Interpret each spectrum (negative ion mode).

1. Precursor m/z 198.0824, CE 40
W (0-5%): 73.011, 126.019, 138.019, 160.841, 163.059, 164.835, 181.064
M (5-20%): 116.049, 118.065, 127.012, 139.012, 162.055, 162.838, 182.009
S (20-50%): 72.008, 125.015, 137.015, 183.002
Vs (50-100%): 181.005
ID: No annotation. The spectrum may be mixed. Retention time: 3.3 min.

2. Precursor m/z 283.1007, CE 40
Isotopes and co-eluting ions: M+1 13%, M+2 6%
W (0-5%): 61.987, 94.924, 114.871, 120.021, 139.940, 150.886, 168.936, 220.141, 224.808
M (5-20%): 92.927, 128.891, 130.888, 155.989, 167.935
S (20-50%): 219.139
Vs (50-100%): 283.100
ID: Best ion formula, uncertain: C14H19O4S-. Retention time: 6.0 min.

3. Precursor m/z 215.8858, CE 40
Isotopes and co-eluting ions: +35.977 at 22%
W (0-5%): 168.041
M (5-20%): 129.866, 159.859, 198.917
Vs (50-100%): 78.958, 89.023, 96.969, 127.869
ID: Reads as inorganic or metal-containing ion. Confidence 0.80. Retention time: 0.8 min.

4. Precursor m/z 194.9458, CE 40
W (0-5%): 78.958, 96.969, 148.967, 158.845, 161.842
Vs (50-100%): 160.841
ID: Reads as inorganic or metal-containing ion. Confidence 0.80. Retention time: 2.0 min.

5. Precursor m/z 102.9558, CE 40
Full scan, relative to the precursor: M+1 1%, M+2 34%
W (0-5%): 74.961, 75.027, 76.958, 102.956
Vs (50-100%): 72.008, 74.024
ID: Unknown. Retention time: 0.5 min.

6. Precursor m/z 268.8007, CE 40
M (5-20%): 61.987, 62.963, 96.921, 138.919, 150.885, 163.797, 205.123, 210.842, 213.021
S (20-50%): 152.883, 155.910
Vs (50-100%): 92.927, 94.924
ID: Reads as inorganic or metal-containing ion. Confidence 0.80. Retention time: 6.0 min.

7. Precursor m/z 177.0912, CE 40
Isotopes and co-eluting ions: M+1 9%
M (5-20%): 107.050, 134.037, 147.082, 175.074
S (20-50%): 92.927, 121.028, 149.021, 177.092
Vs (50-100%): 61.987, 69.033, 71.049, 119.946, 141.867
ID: Losses from the precursor: C4H8 to 121.028. Retention time: 6.0 min.

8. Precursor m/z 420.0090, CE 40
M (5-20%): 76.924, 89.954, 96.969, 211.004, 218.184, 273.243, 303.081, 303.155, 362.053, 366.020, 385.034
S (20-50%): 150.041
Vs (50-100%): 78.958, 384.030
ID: Candidate ion formulas, none certain: C14H15ClN3O6S2- (score 0.20, explains 58%). Losses from the precursor: HCl to 384.030. Retention time: 0.8 min.

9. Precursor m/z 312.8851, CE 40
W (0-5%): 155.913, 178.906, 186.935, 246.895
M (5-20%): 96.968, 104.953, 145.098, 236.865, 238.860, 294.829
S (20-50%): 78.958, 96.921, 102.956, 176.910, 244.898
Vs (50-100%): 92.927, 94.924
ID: Reads as inorganic or metal-containing ion. Confidence 0.80. The spectrum may be mixed. Retention time: 0.4 min.

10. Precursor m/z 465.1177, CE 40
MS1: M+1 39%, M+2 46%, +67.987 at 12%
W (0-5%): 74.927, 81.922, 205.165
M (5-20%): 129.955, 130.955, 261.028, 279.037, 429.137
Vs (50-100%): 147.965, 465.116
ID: Candidate ion formulas, none certain: C21H26ClN4O2S2- (score 0.24, explains 70%). Retention time: 3.2 min.

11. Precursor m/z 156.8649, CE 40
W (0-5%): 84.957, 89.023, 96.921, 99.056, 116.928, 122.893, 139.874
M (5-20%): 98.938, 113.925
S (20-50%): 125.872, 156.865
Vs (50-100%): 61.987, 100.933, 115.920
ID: Reads as inorganic or metal-containing ion. Confidence 0.80. The spectrum may be mixed. Retention time: 6.1 min.

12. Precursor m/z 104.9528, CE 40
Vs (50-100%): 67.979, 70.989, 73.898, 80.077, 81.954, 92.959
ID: Reads as inorganic or metal-containing ion. Confidence 0.65. Retention time: 0.4 min.

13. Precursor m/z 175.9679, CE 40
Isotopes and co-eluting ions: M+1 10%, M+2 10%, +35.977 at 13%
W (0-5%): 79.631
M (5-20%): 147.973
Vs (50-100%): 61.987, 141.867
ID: Reads as inorganic or metal-containing ion. Confidence 0.80. Retention time: 3.7 min.

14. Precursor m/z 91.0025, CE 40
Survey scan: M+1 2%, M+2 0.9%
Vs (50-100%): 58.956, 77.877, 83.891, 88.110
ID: Reads as inorganic or metal-containing ion. Confidence 0.65. Retention time: 3.8 min.

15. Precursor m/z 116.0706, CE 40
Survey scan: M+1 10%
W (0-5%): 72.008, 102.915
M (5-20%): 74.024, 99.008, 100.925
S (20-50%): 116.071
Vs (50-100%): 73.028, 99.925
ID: C5H10NO2-; most likely C5H11NO2 as [M-H]-. No structure assigned. Retention time: 0.7 min.

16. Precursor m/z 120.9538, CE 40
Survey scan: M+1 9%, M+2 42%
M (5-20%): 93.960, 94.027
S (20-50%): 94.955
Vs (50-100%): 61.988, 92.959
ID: Reads as inorganic or metal-containing ion. Confidence 0.80. Retention time: 3.6 min.

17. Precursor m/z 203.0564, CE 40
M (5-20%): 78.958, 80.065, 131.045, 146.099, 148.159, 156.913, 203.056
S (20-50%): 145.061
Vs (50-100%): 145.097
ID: Unassigned. Retention time: 0.4 min.

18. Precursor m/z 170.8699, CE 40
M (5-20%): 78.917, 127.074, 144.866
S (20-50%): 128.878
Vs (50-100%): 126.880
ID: Reads as inorganic or metal-containing ion. Confidence 0.65. Retention time: 6.1 min.

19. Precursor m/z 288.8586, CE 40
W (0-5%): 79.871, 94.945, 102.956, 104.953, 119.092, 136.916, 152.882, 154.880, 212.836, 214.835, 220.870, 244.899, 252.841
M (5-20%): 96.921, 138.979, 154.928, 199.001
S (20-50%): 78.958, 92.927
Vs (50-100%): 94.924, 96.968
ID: Reads as inorganic or metal-containing ion. Confidence 0.80. The spectrum may be mixed. Retention time: 0.5 min.

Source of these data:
Organism or sample type: Homo sapiens
Mass spectrometer: Thermo Q Exactive HF-X Orbitrap
Preparation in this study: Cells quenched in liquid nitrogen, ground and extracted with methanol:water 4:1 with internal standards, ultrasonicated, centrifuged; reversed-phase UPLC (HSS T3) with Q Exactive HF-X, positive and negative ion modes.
Material: gastric cancer cells
Strain: SNU-668 Erastin-resistant
Genotype: non-targeting control shRNA
Method: negative ion mode
Sample: sample source: NC3
Dataset: Metabolomic Profiling of Gastric Cancer Post-ESRP1 Gene Knockout
